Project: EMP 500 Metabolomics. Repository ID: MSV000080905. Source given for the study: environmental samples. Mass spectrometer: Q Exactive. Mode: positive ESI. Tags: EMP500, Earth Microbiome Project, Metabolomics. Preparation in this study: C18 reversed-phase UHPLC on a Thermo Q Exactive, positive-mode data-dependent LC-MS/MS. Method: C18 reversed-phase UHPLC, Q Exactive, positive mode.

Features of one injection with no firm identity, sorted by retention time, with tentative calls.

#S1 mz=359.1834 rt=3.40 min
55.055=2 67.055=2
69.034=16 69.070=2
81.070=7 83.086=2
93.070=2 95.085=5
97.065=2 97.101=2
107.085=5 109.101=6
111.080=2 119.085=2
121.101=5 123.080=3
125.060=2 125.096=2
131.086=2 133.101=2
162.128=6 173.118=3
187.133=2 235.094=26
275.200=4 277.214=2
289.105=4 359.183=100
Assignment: Low-mass fragments fit 173.118 C9H17O3+, 162.128 C11H16N+, 133.101 C10H13+, 131.086 C10H11+, 125.096 C8H13O+, 125.060 C7H9O2+, 121.101 C9H13+, 119.085 C9H11+, 109.101 C8H13+, 107.085 C8H11+, 97.101 C7H13+, 97.065 C6H9O+, 95.085 C7H11+, 93.070 C7H9+, 83.086 C6H11+, 81.070 C6H9+, 69.070 C5H9+, 69.034 C4H5O+, 67.055 C5H7+, 55.055 C4H7+.

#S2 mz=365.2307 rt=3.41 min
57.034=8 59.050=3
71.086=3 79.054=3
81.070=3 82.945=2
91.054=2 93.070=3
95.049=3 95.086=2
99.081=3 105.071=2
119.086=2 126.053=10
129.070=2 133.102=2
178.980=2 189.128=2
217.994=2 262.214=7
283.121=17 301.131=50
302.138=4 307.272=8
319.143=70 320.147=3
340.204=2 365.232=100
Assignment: Tentative composition C21H33O5+. A better scan would help confirm this.

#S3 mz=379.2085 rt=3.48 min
55.055=21 [C4H7+] 56.050=25 [C3H6N+]
56.063=6 74.037=5
81.070=19 [C6H9+] 83.049=50 [C5H7O+]
83.086=5 [C6H11+] 84.045=51 [C4H6NO+]
86.060=13 [C4H8NO+] 101.060=24 [C5H9O2+]
107.086=19 [C8H11+] 112.088=4
115.075=28 [C6H11O2+] 121.102=6 [C9H13+]
122.109=20 123.117=100 [C9H15+]
125.096=41 [C8H13O+] 133.086=4 [C6H13O3+]
140.119=5 147.117=14 [C11H15+]
170.118=29 [C9H16NO2+] 202.107=4 [C9H16NO4+]
265.141=7 [C10H21N2O6+] 315.195=15
343.191=19 344.171=16 [C16H26NO7+ (loss of H2O + NH3)]
361.200=6 379.209=85 [C16H31N2O8+ precursor]
Assignment: Tentative composition C16H31N2O8+. (p = 0.61)

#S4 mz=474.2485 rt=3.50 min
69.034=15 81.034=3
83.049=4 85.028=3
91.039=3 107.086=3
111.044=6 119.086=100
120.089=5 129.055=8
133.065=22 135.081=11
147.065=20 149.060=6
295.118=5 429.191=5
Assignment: Ranked ion formulas (unconfirmed): C26H36NO7+ (96% of fragment height). Assuming C26H36NO7+: main product ions: 429.191 C24H29O7+, 295.118 C15H19O6+, 149.060 C9H9O2+, 147.065 C6H11O4+, 135.081 C9H11O+, 133.065 C9H9O+, 129.055 C6H9O3+, 119.086 C9H11+, 111.044 C6H7O2+, 83.049 C5H7O+, 69.034 C4H5O+.

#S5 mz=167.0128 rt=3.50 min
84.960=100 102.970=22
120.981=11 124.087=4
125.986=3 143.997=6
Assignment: Reads as inorganic or metal-containing ion. (p = 0.80)

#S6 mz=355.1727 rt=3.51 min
69.070=2 [C5H9+] 71.086=2 [C5H11+]
73.029=2 [C3H5O2+] 81.070=6 [C6H9+]
89.060=2 [C4H9O2+] 93.070=5 [C7H9+]
95.086=6 [C7H11+] 99.081=2 [C6H11O+]
107.049=2 [C7H7O+] 111.044=4 [C6H7O2+]
113.095=2 [C7H13O+] 121.064=2 [C8H9O+]
127.037=2 [C4H8NaO3+] 139.112=2 [C9H15O+]
141.052=2 [C5H10NaO3+] 161.095=2 [C11H13O+]
165.090=2 [C8H14NaO2+] 167.070=4 [C9H11O3+]
179.106=2 [C11H15O2+] 199.097=6 [C10H15O4+]
227.089=5 [C9H16NaO5+] 237.110=36 [C11H18NaO4+]
241.105=21 [C10H18NaO5+] 251.125=11 [C12H20NaO4+]
308.900=4 319.190=2
337.200=4 355.173=100 [C16H28NaO7+ precursor]
Assignment: Tentative composition C16H28NaO7+. (p = 0.63)

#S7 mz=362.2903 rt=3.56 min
67.055=33 [C5H7+] 69.070=10 [C5H9+]
71.086=18 [C5H11+] 79.054=11 [C6H7+]
81.070=27 [C6H9+] 83.086=17 [C6H11+]
93.070=16 [C7H9+] 95.085=14 [C7H11+]
97.101=26 [C7H13+] 99.080=23 [C6H11O+]
107.086=19 [C8H11+] 109.101=51 [C8H13+]
119.085=14 [C9H11+] 121.101=12 [C9H13+]
125.096=28 [C8H13O+] 135.080=10 [C9H11O+]
135.117=18 [C10H15+] 149.133=23 [C11H17+]
155.107=35 [C9H15O2+] 159.117=11 [C12H15+]
161.133=10 [C12H17+] 173.117=100 [C9H17O3+]
187.133=59 [C10H19O3+] 195.138=25 [C12H19O2+]
203.128=22 [C10H19O4+] 227.164=11
277.216=41 [C18H29O2+ (loss of CH11NO3)] 309.242=11 [C19H33O3+ (loss of 2 H2O + NH3)]
Assignment: Ion C19H40NO5+, likely [M+NH4]+ of C19H36O5; structure open. Class: Fatty Acyls. (p = 0.98)

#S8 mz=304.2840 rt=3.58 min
56.050=7 [C3H6N+] 57.070=23 [C4H9+]
58.066=9 [C3H8N+] 60.045=1
69.070=1 71.086=21 [C5H11+]
74.060=14 [C3H8NO+] 81.070=1
85.101=10 [C6H13+] 86.060=3 [C4H8NO+]
88.076=12 [C4H10NO+] 91.054=4 [C7H7+]
113.059=1 118.086=6 [C5H12NO2+]
122.081=32 [C4H12NO3+] 163.148=1
180.175=1 212.237=2 [C14H30N+ (loss of C3H8O3)]
226.180=11 227.184=3
256.263=9 [C16H34NO+ (loss of CH4O2)] 257.266=1
258.205=2 259.189=1
304.284=100 [C17H38NO3+ precursor]
Assignment: Ion C17H38NO3+, likely [M+H]+ of C17H37NO3; structure open. Class: Organonitrogen compounds. (p = 0.82).
Candidates for C17H37NO3 [M+H]+, with the chance of each: N,N-bis(2-hydroxyethyl)tridecan-1-amine oxide, CCCCCCCCCCCCC[N+]([O-])(CCO)CCO 49% | other 51%
